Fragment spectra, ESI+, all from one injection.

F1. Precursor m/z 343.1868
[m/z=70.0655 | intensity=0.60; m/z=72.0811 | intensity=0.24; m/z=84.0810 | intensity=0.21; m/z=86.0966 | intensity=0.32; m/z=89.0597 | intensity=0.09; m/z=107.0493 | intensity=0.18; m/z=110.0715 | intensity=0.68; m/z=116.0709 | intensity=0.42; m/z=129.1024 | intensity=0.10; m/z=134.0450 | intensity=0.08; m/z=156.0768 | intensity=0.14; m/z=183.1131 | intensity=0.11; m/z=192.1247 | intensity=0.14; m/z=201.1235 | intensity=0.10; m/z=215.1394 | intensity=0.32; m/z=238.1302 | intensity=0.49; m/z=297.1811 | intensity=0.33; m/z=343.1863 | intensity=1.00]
Mass differences fit CH2O2 to 297.1811. Ion formula probably C16H27N2O6+. Estimated probability 0.59. Retention 40 s.

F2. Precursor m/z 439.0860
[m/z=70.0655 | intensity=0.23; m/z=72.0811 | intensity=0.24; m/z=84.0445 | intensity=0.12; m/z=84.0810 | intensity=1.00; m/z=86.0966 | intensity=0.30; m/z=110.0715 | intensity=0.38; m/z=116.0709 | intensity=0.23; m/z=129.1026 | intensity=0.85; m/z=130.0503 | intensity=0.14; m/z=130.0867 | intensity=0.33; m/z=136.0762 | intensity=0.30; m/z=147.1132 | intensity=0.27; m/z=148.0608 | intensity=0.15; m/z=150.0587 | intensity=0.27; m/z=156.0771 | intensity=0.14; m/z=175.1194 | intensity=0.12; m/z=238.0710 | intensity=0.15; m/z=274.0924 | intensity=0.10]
Low-mass fragments fit 147.1132 C6H15N2O2+, 136.0762 C8H10NO+, 130.0867 C6H12NO2+, 129.1026 C6H13N2O+, 110.0715 C5H8N3+, 86.0966 C5H12N+, 84.0810 C5H10N+, 72.0811 C4H10N+. Commonly read as 136.0762 (tyrosine immonium), 110.0715 (histidine immonium), 86.0966 (leucine or isoleucine immonium), though other structures fit. Tentative formulas, best first: C16H19N6O5S2+ (score 0.30, explains 100%). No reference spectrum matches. Retention 20 s.

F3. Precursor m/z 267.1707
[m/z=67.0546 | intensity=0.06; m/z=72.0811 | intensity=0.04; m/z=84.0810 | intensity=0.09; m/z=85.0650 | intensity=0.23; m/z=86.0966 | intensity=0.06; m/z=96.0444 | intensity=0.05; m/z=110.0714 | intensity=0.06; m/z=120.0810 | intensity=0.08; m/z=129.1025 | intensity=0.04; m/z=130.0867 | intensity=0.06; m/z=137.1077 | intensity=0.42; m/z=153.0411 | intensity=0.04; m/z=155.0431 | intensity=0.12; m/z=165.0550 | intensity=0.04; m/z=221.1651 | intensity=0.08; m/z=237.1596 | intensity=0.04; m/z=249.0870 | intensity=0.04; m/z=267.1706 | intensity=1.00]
Mass differences fit CH2O2 to 221.1651. C14H23N2O3+; most likely C14H22N2O3 as [M+H]+. No structure assigned. Estimated probability 0.80. Retention 44 s.
Possible structures for C14H19NO3 [M+NH4]+ (probability): 2-pentanamido-3-phenylpropanoic acid, CCCCC(=O)NC(Cc1ccccc1)C(=O)O, p=0.14; something else, p=0.86

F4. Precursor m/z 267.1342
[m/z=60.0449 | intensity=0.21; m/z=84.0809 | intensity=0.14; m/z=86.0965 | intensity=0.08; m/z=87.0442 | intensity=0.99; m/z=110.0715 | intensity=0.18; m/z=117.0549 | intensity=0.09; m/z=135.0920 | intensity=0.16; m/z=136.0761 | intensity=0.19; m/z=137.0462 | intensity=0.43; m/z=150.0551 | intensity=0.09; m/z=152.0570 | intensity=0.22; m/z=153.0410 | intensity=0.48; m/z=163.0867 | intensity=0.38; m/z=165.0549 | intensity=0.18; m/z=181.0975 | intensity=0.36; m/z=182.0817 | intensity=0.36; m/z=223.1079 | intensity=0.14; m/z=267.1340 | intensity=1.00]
Mass differences fit C5H8O4 to 135.0920. C13H19N2O4+; most likely C13H18N2O4 as [M+H]+. No structure assigned. Estimated probability 0.78. Retention 25 s.
Possible structures for C13H18N2O4 [M+H]+ (probability): 2-(4-aminobutanoylamino)-3-(4-hydroxyphenyl)propanoic acid, NCCCC(=O)NC(Cc1ccc(O)cc1)C(=O)O, p=0.13; 2-(2-aminobutanoylamino)-3-(4-hydroxyphenyl)propanoic acid, CCC(N)C(=O)NC(Cc1ccc(O)cc1)C(=O)O, p=0.03; something else, p=0.84

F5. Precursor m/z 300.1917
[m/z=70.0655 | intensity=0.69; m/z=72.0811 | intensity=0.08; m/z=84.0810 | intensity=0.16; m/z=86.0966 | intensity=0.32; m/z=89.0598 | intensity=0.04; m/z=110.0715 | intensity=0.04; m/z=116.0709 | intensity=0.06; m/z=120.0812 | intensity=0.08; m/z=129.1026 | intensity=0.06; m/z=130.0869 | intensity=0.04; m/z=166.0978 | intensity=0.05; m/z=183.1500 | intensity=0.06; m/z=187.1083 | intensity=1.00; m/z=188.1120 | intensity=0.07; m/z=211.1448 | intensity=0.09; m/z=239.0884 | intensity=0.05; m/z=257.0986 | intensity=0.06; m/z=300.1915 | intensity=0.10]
C14H26N3O4+; most likely C14H25N3O4 as [M+H]+. No structure assigned. Estimated probability 0.97. Retention 37 s.
Possible structures for C14H25N3O4 [M+H]+ (probability): Ile-Pro-Ala, CCC(C)C(N)C(=O)N1CCCC1C(=O)NC(C)C(=O)O, p=0.16; Leu-Pro-Ala, CC(C)CC(N)C(=O)N1CCCC1C(=O)NC(C)C(=O)O, p=0.11; something else, p=0.73

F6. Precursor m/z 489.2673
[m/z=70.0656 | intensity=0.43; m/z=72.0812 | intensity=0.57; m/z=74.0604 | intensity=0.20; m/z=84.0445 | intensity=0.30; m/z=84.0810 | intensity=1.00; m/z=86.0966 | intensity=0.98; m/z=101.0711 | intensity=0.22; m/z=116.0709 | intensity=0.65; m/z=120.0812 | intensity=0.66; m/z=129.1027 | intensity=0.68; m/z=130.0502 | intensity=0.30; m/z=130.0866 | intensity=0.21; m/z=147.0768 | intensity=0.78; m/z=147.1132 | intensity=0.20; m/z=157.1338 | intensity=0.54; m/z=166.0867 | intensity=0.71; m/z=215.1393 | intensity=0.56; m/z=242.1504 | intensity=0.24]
Low-mass fragments fit 166.0867 C9H12NO2+, 147.0768 C5H11N2O3+, 129.1027 C6H13N2O+, 120.0812 C8H10N+, 116.0709 C5H10NO2+, 86.0966 C5H12N+, 84.0810 C5H10N+, 72.0812 C4H10N+. Commonly read as 120.0812 (phenylalanine immonium), 86.0966 (leucine or isoleucine immonium), 84.0810 (lysine or pipecolate immonium), though other structures fit. Formula: undetermined. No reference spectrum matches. Retention 31 s.

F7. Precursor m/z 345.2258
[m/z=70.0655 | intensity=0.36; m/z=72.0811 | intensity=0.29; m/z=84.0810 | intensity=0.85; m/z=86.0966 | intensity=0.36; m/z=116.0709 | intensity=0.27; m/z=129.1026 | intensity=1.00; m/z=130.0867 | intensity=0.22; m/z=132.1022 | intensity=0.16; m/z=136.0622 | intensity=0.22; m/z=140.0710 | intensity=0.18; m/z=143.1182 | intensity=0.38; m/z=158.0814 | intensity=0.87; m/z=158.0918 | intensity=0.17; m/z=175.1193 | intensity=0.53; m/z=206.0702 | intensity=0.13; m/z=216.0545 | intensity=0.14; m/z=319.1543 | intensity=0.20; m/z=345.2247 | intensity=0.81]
Low-mass fragments fit 143.1182 C7H15N2O+, 136.0622 C5H6N5+, 129.1026 C6H13N2O+, 116.0709 C5H10NO2+, 86.0966 C5H12N+, 84.0810 C5H10N+, 72.0811 C4H10N+, 70.0655 C4H8N+. Commonly read as 136.0622 (protonated adenine), 86.0966 (leucine or isoleucine immonium), 84.0810 (lysine or pipecolate immonium), though other structures fit. Formula: undetermined. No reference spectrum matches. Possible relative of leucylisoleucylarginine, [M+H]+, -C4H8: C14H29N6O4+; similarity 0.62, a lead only. Retention 21 s.

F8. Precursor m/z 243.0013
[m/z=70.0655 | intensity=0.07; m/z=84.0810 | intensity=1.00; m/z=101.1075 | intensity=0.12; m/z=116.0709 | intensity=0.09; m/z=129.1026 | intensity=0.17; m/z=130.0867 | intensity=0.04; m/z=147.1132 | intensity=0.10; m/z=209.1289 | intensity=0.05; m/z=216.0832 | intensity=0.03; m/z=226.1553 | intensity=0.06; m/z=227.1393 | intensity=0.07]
Formula: undetermined. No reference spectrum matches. Retention 14 s.

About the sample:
Species: Homo sapiens
MS platform: Q Exactive
Preparation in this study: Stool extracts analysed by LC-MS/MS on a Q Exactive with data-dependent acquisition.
Study design: The design supports comparisons over treatment time and between disease groups.
Clinical group: inflammatory bowel disease
Material: feces
Time: week 3
Project: Untargeted Metabolomics Samples UCSD
